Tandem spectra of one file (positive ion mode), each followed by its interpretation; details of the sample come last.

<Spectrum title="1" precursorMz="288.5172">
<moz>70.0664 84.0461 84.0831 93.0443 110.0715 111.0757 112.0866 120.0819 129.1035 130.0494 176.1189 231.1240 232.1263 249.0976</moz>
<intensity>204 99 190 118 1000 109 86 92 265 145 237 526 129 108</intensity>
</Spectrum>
Unassigned. tR 2.8 min.

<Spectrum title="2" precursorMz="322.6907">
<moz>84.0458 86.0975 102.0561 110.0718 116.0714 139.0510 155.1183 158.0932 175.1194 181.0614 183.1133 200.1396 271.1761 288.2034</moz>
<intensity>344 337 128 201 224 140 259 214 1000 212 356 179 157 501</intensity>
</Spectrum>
Small ions: 116.0714 C5H10NO2+, 102.0561 C4H8NO2+, 86.0975 C5H12N+. tR 2.9 min.

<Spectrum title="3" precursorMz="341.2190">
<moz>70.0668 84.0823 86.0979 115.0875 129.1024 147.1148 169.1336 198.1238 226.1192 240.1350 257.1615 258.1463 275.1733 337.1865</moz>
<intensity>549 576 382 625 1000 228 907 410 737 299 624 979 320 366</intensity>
<annotation>"" "" "" "C5H11N2O+" "C6H13N2O+" "" "C9H17N2O+" "C9H16N3O2+" "C10H16N3O3+" "C11H18N3O3+" "C11H21N4O3+" "C11H20N3O4+" "C11H23N4O4+" ""</annotation>
</Spectrum>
C16H29N4O4+; most likely C16H28N4O4 as [M+H]+. No structure assigned. tR 2.9 min.

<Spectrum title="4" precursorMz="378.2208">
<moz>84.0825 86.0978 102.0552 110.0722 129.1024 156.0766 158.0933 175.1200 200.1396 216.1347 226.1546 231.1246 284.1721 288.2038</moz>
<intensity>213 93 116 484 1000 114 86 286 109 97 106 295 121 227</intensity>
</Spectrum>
Small ions: 156.0766 C6H10N3O2+, 102.0552 C4H8NO2+. tR 3.0 min.

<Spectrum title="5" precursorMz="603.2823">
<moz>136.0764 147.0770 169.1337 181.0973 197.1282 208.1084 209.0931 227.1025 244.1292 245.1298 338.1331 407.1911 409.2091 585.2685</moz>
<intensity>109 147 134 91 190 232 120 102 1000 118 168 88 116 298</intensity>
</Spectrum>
Small ions: 147.0770 C5H11N2O3+, 136.0764 C8H10NO+. tR 3.0 min.

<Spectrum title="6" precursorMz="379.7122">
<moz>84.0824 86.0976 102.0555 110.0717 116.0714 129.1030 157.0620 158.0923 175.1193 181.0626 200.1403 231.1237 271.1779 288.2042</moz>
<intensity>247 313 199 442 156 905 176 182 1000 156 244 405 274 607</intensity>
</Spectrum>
Small ions: 158.0923 C6H12N3O2+, 129.1030 C6H13N2O+, 116.0714 C5H10NO2+, 102.0555 C4H8NO2+, 86.0976 C5H12N+. tR 3.0 min.

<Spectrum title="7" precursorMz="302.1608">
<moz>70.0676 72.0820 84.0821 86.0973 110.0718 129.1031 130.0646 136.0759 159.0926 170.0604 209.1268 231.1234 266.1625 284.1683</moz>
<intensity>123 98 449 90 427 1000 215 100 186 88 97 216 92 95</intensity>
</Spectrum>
Small ions: 159.0926 C10H11N2+, 129.1031 C6H13N2O+, 86.0973 C5H12N+. tR 3.0 min.

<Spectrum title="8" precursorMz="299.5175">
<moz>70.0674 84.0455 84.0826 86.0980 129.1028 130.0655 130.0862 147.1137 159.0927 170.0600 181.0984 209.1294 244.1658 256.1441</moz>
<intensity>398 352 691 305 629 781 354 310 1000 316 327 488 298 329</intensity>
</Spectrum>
Small ions: 84.0455 C4H6NO+. tR 3.0 min.

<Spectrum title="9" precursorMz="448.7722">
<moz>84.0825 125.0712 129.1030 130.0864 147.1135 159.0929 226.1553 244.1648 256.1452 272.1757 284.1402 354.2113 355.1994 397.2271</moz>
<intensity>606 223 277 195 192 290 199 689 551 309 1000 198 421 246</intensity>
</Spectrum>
Small ions: 147.1135 C6H15N2O2+, 129.1030 C6H13N2O+. tR 3.0 min.

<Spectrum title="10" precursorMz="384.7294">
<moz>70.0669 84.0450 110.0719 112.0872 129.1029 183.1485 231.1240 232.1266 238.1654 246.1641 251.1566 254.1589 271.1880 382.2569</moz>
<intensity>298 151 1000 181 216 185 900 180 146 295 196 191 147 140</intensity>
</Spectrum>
Small ions: 129.1029 C6H13N2O+, 112.0872 C5H10N3+, 84.0450 C4H6NO+. tR 3.1 min.

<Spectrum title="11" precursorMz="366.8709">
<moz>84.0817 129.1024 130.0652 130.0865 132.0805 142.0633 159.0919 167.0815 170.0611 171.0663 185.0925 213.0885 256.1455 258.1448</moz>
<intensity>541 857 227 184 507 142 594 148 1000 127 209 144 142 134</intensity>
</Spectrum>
Small ions: 159.0919 C10H11N2+, 132.0805 C9H10N+, 130.0652 C9H8N+, 84.0817 C5H10N+. tR 3.2 min.

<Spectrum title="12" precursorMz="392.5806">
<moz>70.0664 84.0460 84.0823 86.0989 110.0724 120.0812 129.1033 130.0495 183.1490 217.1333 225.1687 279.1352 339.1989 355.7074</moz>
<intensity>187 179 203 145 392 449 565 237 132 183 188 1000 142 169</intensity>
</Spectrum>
Small ions: 130.0495 C5H8NO3+, 129.1033 C6H13N2O+, 120.0812 C8H10N+. tR 3.2 min.

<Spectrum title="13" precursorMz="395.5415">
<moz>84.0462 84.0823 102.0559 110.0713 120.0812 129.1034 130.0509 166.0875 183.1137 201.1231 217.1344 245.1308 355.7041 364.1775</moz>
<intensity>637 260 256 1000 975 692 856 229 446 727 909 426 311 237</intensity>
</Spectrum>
Small ions: 130.0509 C5H8NO3+, 129.1034 C6H13N2O+, 120.0812 C8H10N+, 110.0713 C5H8N3+, 102.0559 C4H8NO2+. tR 3.2 min.

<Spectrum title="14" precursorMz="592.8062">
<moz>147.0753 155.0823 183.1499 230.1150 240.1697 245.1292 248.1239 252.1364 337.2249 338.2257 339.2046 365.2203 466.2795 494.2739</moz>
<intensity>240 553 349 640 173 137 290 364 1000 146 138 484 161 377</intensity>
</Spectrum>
Small ions: 155.0823 C7H11N2O2+. tR 3.2 min.

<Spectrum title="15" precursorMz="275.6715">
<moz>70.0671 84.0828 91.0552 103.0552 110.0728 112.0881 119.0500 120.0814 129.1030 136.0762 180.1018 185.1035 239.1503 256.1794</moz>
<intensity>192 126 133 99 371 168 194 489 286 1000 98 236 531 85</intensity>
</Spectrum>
Unassigned. tR 3.2 min.

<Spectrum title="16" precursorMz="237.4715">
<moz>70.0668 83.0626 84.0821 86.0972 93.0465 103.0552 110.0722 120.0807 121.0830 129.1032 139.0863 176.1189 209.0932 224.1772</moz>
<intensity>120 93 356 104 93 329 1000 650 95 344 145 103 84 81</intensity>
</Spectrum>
Unassigned. tR 3.2 min.

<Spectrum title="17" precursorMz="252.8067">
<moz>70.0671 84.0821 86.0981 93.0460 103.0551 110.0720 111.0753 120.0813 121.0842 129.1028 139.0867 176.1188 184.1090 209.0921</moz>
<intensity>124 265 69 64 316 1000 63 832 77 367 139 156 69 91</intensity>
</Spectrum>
Not annotated. tR 3.2 min.

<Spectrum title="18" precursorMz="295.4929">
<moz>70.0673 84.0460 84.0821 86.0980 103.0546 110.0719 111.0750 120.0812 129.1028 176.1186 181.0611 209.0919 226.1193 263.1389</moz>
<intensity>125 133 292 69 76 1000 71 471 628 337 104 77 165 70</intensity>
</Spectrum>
Unassigned. tR 3.2 min.

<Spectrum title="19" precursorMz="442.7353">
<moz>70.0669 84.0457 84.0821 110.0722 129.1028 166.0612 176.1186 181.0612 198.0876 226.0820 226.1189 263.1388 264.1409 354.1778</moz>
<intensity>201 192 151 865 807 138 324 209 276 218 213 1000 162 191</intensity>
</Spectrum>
Small ions: 84.0457 C4H6NO+. tR 3.2 min.

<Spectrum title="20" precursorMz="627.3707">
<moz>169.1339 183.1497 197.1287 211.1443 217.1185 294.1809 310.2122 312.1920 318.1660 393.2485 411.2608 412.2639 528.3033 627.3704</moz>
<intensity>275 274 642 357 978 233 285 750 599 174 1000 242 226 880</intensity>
<annotation>"C9H17N2O+" "C10H19N2O+" "C10H17N2O2+" "C11H19N2O2+" "C9H17N2O4+" "" "" "C15H26N3O4+" "" "" "" "" "C24H42N5O8+" "C29H51N6O9+ precursor"</annotation>
</Spectrum>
Tentatively CCC(C)C(NC(=O)C1CCCN1C(=O)C(N)C(C)C)C(=O)NC(C(=O)N1CCCC1C(=O)NC(C(=O)O)C(C)O)C(C)O or a related isomer (C29H50N6O9, [M+H]+). tR 3.3 min.
Structure candidates for C29H50N6O9 [M+H]+, most likely first: CCC(C)C(NC(=O)C1CCCN1C(=O)C(N)C(C)C)C(=O)NC(C(=O)N1CCCC1C(=O)NC(C(=O)O)C(C)O)C(C)O, p=0.38; CC(C)CC(NC(=O)C1CCCN1C(=O)C(N)C(C)C)C(=O)NC(C(=O)N1CCCC1C(=O)NC(C(=O)O)C(C)O)C(C)O (in silico), p=0.04; other, p=0.58

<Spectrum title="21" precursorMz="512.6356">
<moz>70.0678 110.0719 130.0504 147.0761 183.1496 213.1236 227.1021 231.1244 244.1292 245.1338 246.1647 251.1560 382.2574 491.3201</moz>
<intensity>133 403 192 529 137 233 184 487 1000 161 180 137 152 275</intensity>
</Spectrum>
Small ions: 130.0504 C5H8NO3+. tR 3.3 min.

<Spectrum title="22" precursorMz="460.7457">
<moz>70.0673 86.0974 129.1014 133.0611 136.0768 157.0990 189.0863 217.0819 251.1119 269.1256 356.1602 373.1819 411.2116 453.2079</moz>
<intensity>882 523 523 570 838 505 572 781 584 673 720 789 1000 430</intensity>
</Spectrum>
Small ions: 136.0768 C8H10NO+, 86.0974 C5H12N+. tR 3.3 min.

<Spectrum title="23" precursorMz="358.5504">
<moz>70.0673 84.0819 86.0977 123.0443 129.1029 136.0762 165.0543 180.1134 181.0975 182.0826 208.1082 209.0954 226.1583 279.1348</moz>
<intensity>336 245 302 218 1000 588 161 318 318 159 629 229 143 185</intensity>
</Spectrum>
Small ions: 129.1029 C6H13N2O+, 86.0977 C5H12N+, 84.0819 C5H10N+. tR 3.3 min.

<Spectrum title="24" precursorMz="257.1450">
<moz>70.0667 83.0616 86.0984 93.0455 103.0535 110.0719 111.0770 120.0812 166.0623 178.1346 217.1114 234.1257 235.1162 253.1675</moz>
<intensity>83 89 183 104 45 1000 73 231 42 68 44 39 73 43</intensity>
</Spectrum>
Small ions: 120.0812 C8H10N+, 93.0455 C5H5N2+, 83.0616 C4H7N2+. tR 3.3 min.

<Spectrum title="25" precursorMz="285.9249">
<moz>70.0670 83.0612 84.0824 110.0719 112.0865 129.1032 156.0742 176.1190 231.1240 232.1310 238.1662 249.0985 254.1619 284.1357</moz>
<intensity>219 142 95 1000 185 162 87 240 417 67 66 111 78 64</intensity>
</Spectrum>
Small ions: 83.0612 C4H7N2+. tR 3.3 min.

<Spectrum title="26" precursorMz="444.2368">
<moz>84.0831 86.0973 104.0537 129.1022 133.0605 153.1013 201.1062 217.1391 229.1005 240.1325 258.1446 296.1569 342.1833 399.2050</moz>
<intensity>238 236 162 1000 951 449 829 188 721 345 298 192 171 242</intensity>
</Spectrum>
Small ions: 86.0973 C5H12N+. tR 3.3 min.

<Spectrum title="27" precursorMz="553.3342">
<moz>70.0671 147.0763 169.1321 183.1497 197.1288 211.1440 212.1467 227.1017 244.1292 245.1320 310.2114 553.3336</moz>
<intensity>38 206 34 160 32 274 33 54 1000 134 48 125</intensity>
<annotation>"" "C5H11N2O3+" "" "C10H19N2O+" "" "" "" "" "" "" "" "C26H45N6O7+ precursor"</annotation>
</Spectrum>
Tentatively CC(C)CC(N)C(=O)N1CCCC1C(=O)NC(C(=O)N1CCCC1C(=O)NC(CCC(N)=O)C(=O)O)C(C)C or a related isomer (C26H44N6O7, [M+H]+). tR 3.4 min.
Structure candidates for C26H44N6O7 [M+H]+, most likely first: CC(C)CC(N)C(=O)N1CCCC1C(=O)NC(C(=O)N1CCCC1C(=O)NC(CCC(N)=O)C(=O)O)C(C)C, p=0.54; CCC(C)C(N)C(=O)N1CCCC1C(=O)NC(C(=O)N1CCCC1C(=O)NC(CCC(N)=O)C(=O)O)C(C)C (in silico), p=0.07; other, p=0.39

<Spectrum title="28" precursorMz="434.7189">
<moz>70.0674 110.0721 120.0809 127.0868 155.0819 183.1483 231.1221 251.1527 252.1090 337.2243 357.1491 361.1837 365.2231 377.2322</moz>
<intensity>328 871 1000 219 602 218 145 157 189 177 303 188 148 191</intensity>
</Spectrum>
Small ions: 120.0809 C8H10N+. tR 3.4 min.

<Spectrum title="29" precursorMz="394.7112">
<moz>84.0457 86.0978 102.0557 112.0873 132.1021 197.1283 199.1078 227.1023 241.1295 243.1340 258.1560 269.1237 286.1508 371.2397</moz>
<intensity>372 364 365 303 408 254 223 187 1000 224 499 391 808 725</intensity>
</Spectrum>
Small ions: 112.0873 C5H10N3+, 102.0557 C4H8NO2+. tR 3.4 min.

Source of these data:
Source given for the study: food metagenome
Mass spectrometer: maXis
Preparation in this study: Standard ethanol extraction of food; C18 reversed-phase UHPLC; Bruker maXis Impact qTOF, positive polarity LC-MS/MS.
Method: C18 UHPLC, positive mode, maXis Impact
Extract: ethanol
Project: GFOP - Food - plate25 complex mixed
Keywords: GFOP, Food, complex
